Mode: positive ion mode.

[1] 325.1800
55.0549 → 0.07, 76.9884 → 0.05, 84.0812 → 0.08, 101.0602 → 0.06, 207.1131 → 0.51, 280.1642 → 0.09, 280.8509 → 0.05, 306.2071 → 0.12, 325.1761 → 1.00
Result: By mass alone: 101.0602 C5H9O2+, 84.0812 C5H10N+, 55.0549 C4H7+. Possible markers: 84.0812 (lysine or pipecolate immonium). No formula scored well. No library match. Elutes at 113 s.

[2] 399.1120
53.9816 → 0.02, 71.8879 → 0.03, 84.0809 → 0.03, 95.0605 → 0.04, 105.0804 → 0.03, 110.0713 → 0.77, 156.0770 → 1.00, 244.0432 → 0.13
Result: Candidate ion formulas, none certain: C19H19N4O4S+ (score 0.60, explains 85%). Top candidate: [M+H]+ of C19H18N4O4S. Assuming C19H19N4O4S+: fragment formulas: 244.0432 C13H10NO2S+, 156.0770 C6H10N3O2+, 110.0713 C5H8N3+, 95.0605 C5H7N2+. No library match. Elutes at 123 s.

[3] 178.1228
55.9378 → 0.03, 58.0656 → 0.10 C3H8N+, 69.0701 → 0.03 C5H9+, 69.0741 → 0.04, 91.0543 → 0.18 C7H7+ (loss of C4H9NO), 102.9479 → 0.05, 104.0491 → 0.04 C7H6N+ (loss of C4H10O), 119.0492 → 0.57 C8H7O+ (loss of C3H9N), 127.0327 → 0.06, 133.0646 → 0.06 C9H9O+ (loss of C2H7N), 136.0401 → 0.07, 145.1011 → 0.04, 150.0700 → 0.04, 151.0394 → 0.04, 155.9750 → 0.05, 160.0392 → 0.44, 178.1225 → 1.00 C11H16NO+ (precursor)
Result: Ion C11H16NO+, likely [M+H]+ of C11H15NO; structure open. Elutes at 122 s.

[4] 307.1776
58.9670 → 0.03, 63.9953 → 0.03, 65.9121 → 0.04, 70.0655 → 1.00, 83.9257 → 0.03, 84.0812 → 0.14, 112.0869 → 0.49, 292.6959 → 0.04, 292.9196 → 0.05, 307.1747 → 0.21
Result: By mass alone: 112.0869 C5H10N3+, 84.0812 C5H10N+, 70.0655 C4H8N+. Possible markers: 70.0655 (proline immonium). No formula scored well. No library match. Elutes at 124 s.

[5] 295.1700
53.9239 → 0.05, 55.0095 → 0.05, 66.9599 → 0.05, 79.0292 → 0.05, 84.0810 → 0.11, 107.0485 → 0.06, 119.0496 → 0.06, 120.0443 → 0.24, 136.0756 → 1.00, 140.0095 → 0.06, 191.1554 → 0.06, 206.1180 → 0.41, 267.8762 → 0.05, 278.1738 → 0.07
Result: By mass alone: 84.0810 C5H10N+, 79.0292 C4H3N2+. No formula scored well. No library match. Elutes at 116 s.

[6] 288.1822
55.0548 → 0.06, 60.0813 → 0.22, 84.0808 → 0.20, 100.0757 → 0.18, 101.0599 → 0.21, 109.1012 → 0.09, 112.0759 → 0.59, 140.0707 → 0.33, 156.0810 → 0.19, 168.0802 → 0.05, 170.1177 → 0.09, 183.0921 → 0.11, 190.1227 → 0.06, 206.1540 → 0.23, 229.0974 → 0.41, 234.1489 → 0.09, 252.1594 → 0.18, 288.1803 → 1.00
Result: By mass alone: 170.1177 C9H16NO2+, 140.0707 C7H10NO2+, 112.0759 C6H10NO+, 109.1012 C8H13+, 101.0599 C5H9O2+, 100.0757 C5H10NO+, 84.0808 C5H10N+, 60.0813 C3H10N+, 55.0548 C4H7+. Possible markers: 84.0808 (lysine or pipecolate immonium). No formula scored well. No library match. Elutes at 123 s.

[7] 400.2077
70.0658 → 0.08 C4H8N+, 84.0809 → 0.08 C5H10N+, 86.0968 → 0.10 C5H12N+, 90.0838 → 0.06, 95.9525 → 0.06, 110.0714 → 0.34 C5H8N3+, 112.0866 → 0.06 C5H10N3+, 130.0870 → 0.06 C6H12NO2+, 156.0773 → 0.08 C6H10N3O2+, 354.2045 → 0.30, 359.3234 → 0.07, 379.0763 → 0.08, 400.2064 → 1.00 C18H30N3O7+ (precursor)
Result: Ion formula probably C18H30N3O7+. This ion alone may not settle the call. Elutes at 117 s.

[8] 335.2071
53.9939 → 0.05, 76.0550 → 0.07, 81.9210 → 0.07, 84.0809 → 0.08 C5H10N+, 91.0294 → 0.06 C5H3N2+, 189.1910 → 0.07, 291.2176 → 0.16 C16H27N4O+ (loss of CO2), 335.2070 → 1.00 C17H27N4O3+ (precursor)
Result: Ion C17H27N4O3+, likely [M+H]+ of C17H26N4O3; structure open. A better scan would help confirm this. Elutes at 119 s.

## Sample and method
Sample origin: Mus musculus
MS platform: Q Exactive
Preparation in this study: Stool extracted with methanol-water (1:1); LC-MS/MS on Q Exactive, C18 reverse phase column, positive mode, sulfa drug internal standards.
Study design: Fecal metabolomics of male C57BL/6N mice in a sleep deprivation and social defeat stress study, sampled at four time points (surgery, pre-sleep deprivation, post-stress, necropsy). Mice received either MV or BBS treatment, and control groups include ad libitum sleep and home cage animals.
Sleep: ad libitum
Extract: methanol-water (1:1)
Strain: C57BL/6N
Treatment: BBS (control)
Material: stool
Time: pre sleep deprivation
Latitude and longitude as deposited: 42.06 N, 87.67 W
Method: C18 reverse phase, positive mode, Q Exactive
Data set: ONR Primary - Stool
Keywords: sleep, GNPS, ONR, Stool, Metabolomics
Repository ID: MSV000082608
